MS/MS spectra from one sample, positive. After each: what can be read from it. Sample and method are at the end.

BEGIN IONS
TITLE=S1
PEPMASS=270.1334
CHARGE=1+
211.0600 100 C10H11O5+ (C3H9N lost)
225.0755 70 C11H13O5+ (C2H7N lost)
193.0494 27 C10H9O4+ (C3H11NO lost)
85.0289 22 C4H5O2+
161.0233 11
211.0966 7 C11H15O4+ (C2H5NO lost)
109.0651 6 C7H9O+
127.0758 4 C7H11O2+
147.0442 4
205.0623 4
END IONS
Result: Tentative composition C13H20NO5+. Estimated probability 0.76. tR 186 s.

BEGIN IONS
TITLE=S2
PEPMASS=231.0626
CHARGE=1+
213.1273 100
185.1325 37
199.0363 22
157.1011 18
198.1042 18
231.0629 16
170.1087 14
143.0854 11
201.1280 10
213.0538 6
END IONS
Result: C11H12NaO4+; most likely C11H12O4 as [M+Na]+. No structure assigned. Much of the strong signal is not assigned to this ion. tR 187 s.

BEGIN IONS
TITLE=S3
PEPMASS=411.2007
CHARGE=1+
189.1273 100 C13H17O+
249.1483 46 C15H21O3+
411.1986 22 C21H31O8+ precursor
213.1273 17 C15H17O+
231.1378 17 C15H19O2+
201.1273 16 C14H17O+
161.0960 14 C11H13O+
174.1039 12 C12H14O+•
159.1167 11 C12H15+
231.0627 11
END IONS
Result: C21H31O8+; most likely C21H30O8 as [M+H]+. No structure assigned. Estimated probability 0.77. tR 189 s.

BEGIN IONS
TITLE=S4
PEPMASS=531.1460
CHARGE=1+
531.1460 100 C24H28NaO12+ precursor
217.0474 24 C10H10NaO4+
140.0681 16
361.0908 14 C16H18NaO8+
213.1272 9 C15H17O+
265.1430 9
230.1254 9
231.1382 9 C15H19O2+
266.1469 8
202.1308 8
END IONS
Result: Tentative composition C24H28NaO12+. A better scan would help confirm this. Estimated probability 0.74. tR 191 s.

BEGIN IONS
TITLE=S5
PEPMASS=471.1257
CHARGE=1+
247.0575 100 C11H12NaO5+
171.0416 14 C9H8NaO2+
163.0390 13 C9H7O3+
203.0674 6 C10H12NaO3+
430.1108 6
215.0326 5 C10H8NaO4+
85.0294 5 C4H5O2+
208.0979 3
355.1064 2
234.1125 2
END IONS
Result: C22H24NaO10+; most likely C11H12O5 as [2M+Na]+. No structure assigned. This ion alone may not settle the call. Estimated probability 0.75. tR 193 s.

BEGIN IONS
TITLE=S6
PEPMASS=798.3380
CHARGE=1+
211.0964 100 C11H15O4+
165.0910 25 C10H13O2+
193.0858 14 C11H13O3+
229.1073 7 C11H17O5+
105.0702 6 C8H9+
133.0652 4 C9H9O+
125.0601 3
151.0758 3
197.0807 3
179.0705 3
END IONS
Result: Tentative composition C32H57NNaO20+. This ion alone may not settle the call. Estimated probability 0.54. tR 196 s.

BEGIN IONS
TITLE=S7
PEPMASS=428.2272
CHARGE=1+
213.1273 100 C15H17O+
249.1483 85 C15H21O3+
231.1378 61 C15H19O2+
198.1038 13 C14H14O+•
185.1324 10 C14H17+
201.1273 10 C14H17O+
157.1011 5 C12H13+
171.1169 4
170.1088 3
195.1168 3
END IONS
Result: [M+NH4]+ of C21H30O8; a weak lead is Pteroside D, Cc1cc2c(c(C)c1CCOC1OC(CO)C(O)C(O)C1O)C(=O)C(C)(C)C2O or something close to it. Estimated probability 0.50. tR 197 s.
Possible structures for C21H30O8 [M+NH4]+ (probability): 0.31 Pteroside D, Cc1cc2c(c(C)c1CCOC1OC(CO)C(O)C(O)C1O)C(=O)C(C)(C)C2O | 0.24 Pteroside A, Cc1cc2c(c(C)c1CCOC1OC(CO)C(O)C(O)C1O)C(=O)C(C)(CO)C2 | 0.04 Cc1cc2c(c(CO)c1CCOC1OC(CO)C(O)C(O)C1O)C(=O)C(C)C2C | 0.41 other

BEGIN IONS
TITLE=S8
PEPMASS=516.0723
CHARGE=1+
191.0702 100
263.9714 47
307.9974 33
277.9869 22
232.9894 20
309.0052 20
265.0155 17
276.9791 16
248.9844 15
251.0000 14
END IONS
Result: Likely metal adduct ion. Estimated probability 0.53. tR 199 s.

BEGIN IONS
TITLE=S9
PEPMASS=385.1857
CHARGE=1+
207.1378 100 C13H19O2+
189.1272 81 C13H17O+
151.0753 25 C9H11O2+
123.0806 24 C8H11O+
97.0288 23 C5H5O2+
149.0960 22 C10H13O+
161.1323 19 C12H17+
165.1273 12 C11H17O+
171.1167 11 C13H15+
231.0626 9
END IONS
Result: C19H29O8+; most likely C19H28O8 as [M+H]+. No structure assigned. Estimated probability 0.75. tR 199 s.

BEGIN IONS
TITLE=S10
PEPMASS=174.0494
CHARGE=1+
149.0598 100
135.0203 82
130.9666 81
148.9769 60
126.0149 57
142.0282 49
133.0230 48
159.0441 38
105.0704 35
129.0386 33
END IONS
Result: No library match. Formula: undetermined. tR 199 s.

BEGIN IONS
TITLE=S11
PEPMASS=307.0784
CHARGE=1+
275.0523 100 C12H12NaO6+ (CH4O lost)
307.0785 29 C13H16NaO7+ precursor
80.9484 13
231.0626 6 C11H12NaO4+ (C2H4O3 lost)
199.0367 1
249.0731 1
191.0696 1
END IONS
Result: C13H16NaO7+; most likely C13H16O7 as [M+Na]+. No structure assigned. Estimated probability 0.72. tR 200 s.

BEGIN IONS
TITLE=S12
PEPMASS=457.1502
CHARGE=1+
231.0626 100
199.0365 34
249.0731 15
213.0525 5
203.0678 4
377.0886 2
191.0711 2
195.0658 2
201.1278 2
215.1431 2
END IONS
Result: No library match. Formula: undetermined. tR 200 s.

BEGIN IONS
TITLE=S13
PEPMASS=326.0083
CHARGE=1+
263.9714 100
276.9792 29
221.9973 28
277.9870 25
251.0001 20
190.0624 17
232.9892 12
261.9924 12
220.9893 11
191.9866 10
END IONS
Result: Likely metal adduct ion. Estimated probability 0.72. tR 201 s.

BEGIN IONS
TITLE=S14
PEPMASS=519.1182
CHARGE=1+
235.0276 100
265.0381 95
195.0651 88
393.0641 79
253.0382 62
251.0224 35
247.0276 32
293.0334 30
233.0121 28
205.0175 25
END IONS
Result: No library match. Candidate ion formulas, none certain: C22H23N4O9S+ (91% of fragment height). tR 201 s.

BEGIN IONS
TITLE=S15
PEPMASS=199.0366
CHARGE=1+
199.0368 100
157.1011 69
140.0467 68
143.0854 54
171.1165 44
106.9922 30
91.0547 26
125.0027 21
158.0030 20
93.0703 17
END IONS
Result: Tentative composition C10H8NaO3+. Possibly formed in the source. Much of the strong signal is not assigned to this ion. tR 202 s.

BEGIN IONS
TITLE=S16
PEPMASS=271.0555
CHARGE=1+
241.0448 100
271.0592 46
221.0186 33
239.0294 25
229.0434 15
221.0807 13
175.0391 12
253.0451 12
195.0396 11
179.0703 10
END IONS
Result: Likely metal adduct ion. Estimated probability 0.52. tR 203 s.

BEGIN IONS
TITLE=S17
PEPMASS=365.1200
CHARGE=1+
365.1205 100 C16H22NaO8+ precursor
333.0945 85 C15H18NaO7+ (CH4O lost)
287.0883 33
191.0699 30 C11H11O3+
315.0839 19
255.0634 13
283.0586 12
269.0790 11
213.0526 9 C11H10NaO3+
225.0514 5
END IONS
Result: Tentative composition C16H22NaO8+. Estimated probability 0.63. tR 203 s.

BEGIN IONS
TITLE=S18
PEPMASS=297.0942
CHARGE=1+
155.0702 100 C8H11O3+
137.0598 21 C8H9O2+
109.0650 16 C7H9O+
163.0364 16 C7H8NaO3+
137.0961 13 C9H13O+
297.0930 13 C12H18NaO7+ precursor
95.0496 12 C6H7O+
232.9281 12
265.0677 11
83.0497 11 C5H7O+
END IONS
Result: Tentative composition C12H18NaO7+. Estimated probability 0.57. tR 203 s.

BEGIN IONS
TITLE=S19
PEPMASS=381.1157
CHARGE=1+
143.0467 100 C8H8NaO+
219.0625 54 C10H12NaO4+
381.1151 22 C16H22NaO9+ precursor
177.0543 14 C10H9O3+
149.0594 7 C9H9O2+
231.0628 7 C11H12NaO4+
201.1629 7
173.1323 7 C13H17+
191.0710 6 C11H11O3+
219.1743 5
END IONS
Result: C16H22NaO9+; most likely C16H22O9 as [M+Na]+. No structure assigned. Estimated probability 0.80. tR 204 s.

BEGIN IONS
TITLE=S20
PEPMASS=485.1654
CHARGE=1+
485.1638 100 C22H29O12+ precursor
441.1727 62
177.0545 21 C10H9O3+
201.1637 20 C15H21+
219.1740 19 C15H23O+
399.1628 16
85.0290 11 C4H5O2+
145.1015 11 C11H13+
237.1855 10 C15H25O2+
95.0860 9 C7H11+
END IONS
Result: C22H29O12+; most likely C22H30O13 as [M+H-H2O]+. No structure assigned. A better scan would help confirm this. Estimated probability 0.78. tR 205 s.

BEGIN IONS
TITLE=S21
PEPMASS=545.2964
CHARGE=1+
219.1743 100 C15H23O+
159.1169 51 C12H15+
85.0290 42 C4H5O2+
201.1637 40 C15H21+
173.1324 37 C13H17+
237.1849 37 C15H25O2+
129.0550 22 C6H9O3+
161.1327 19 C12H17+
119.0859 18 C9H11+
545.2913 15 C27H45O11+ precursor
END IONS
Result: Tentative composition C27H45O11+. Estimated probability 0.78. tR 205 s.

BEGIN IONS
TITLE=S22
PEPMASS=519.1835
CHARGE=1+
135.1168 100 C10H15+
193.1586 83 C13H21O+
211.1692 68 C13H23O2+
175.1481 60 C13H19+
109.1015 59 C8H13+
119.0857 43 C9H11+
195.0651 36 C10H11O4+
519.1881 20 C24H32NaO11+ precursor
133.1012 18 C10H13+
95.0860 14 C7H11+
END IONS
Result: C24H32NaO11+; most likely C24H32O11 as [M+Na]+. No structure assigned. A better scan would help confirm this. Estimated probability 0.89. tR 206 s.

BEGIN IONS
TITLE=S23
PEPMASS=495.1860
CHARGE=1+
495.1835 100 C22H32NaO11+ precursor
451.1935 44 C21H32NaO9+ (CO2 lost)
212.0997 36
211.0963 32 C11H15O4+
195.0652 15 C10H11O4+
409.1831 14 C19H30NaO8+ (C3H2O3 lost)
165.0910 13 C10H13O2+
166.0943 10
225.0497 10
247.1309 9 C13H20NaO3+
END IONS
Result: Tentative composition C22H32NaO11+. Estimated probability 0.59. tR 207 s.

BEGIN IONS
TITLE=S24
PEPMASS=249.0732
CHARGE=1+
231.0627 100 C11H12NaO4+ (H2O lost)
199.0365 60
249.0733 15 C11H14NaO5+ precursor
213.0521 11
203.0678 10 C10H12NaO3+ (CH2O2 lost)
213.1272 8
231.1373 5
201.1272 4
185.1324 3
198.1040 2
END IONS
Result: [M+Na]+ of C11H14O5; best candidate, uncertain: Genipin, COC(=O)C1=COC(O)C2C(CO)=CCC12. Likely class: Prenol lipids. Estimated probability 0.58. tR 207 s.
Possible structures for C11H14O5 [M+Na]+ (probability): 0.58 Genipin, COC(=O)C1=COC(O)C2C(CO)=CCC12 | 0.07 COC(=O)C1=C2CCC(C)=C2C(O)OC1O | 0.35 other

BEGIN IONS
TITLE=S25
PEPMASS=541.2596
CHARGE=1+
541.2616 100 C25H42NaO11+ precursor
233.1535 53 C15H21O2+
215.1442 22 C15H19O+
415.1721 22
85.0289 15 C4H5O2+
395.2043 14 C19H32NaO7+
97.0290 14 C5H5O2+
181.0488 13
173.1323 11 C13H17+
95.0858 10 C7H11+
END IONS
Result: C25H42NaO11+; most likely C25H42O11 as [M+Na]+. No structure assigned. This ion alone may not settle the call. Estimated probability 0.76. tR 209 s.

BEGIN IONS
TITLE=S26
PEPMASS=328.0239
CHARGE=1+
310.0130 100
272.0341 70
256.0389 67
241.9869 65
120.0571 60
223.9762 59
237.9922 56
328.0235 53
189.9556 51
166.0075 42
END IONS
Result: Reads as iron adduct ion (FeC12H16O7+). Estimated probability 0.83. tR 210 s.

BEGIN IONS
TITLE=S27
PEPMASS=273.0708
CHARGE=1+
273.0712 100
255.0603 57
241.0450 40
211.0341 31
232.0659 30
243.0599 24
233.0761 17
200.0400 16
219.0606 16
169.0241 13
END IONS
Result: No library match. Candidate ion formulas, none certain: C13H18ClO2S+ (63% of fragment height). Losses from the precursor: H2O to 255.0603, CH2O to 243.0599, CH4O to 241.0450. tR 210 s.

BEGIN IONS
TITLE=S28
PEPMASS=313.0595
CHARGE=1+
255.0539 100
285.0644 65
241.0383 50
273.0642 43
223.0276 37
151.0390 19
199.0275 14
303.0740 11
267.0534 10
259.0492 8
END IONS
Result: Likely metal adduct ion. Estimated probability 0.58. tR 210 s.

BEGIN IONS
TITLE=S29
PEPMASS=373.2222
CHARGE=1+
135.1168 100 C10H15+
109.1015 59 C8H13+
193.1585 53 C13H21O+
175.1482 48 C13H19+
211.1691 44 C13H23O2+
119.0857 32 C9H11+
181.0495 27 C9H9O4+
95.0861 19 C7H11+
133.1015 16 C10H13+
107.0859 13 C8H11+
END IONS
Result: C19H33O7+; most likely C19H32O7 as [M+H]+. No structure assigned. Likely class: Fatty Acyls. Estimated probability 0.96. tR 211 s.
Possible structures for C19H32O7 [M+H]+ (probability): 0.12 CC1=CC(=O)CC(C)(C)C1CCC(C)OC1OC(CO)C(O)C(O)C1O | 0.88 other

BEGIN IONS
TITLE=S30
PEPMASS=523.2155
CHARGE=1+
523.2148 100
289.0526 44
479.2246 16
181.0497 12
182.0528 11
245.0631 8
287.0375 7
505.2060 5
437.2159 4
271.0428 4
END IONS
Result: C24H36NaO11+; most likely C24H36O11 as [M+Na]+. No structure assigned. tR 211 s.

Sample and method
Sample origin: Stachytarpheta cayennensis
Acquired on: Q Exactive
Preparation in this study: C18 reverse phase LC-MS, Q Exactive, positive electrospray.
Sample: extract: methanol-water (4:1); material: plant; method: C18 reverse phase, positive mode, Q Exactive; latitude and longitude as deposited: 21.63 N, 158.04 W
Data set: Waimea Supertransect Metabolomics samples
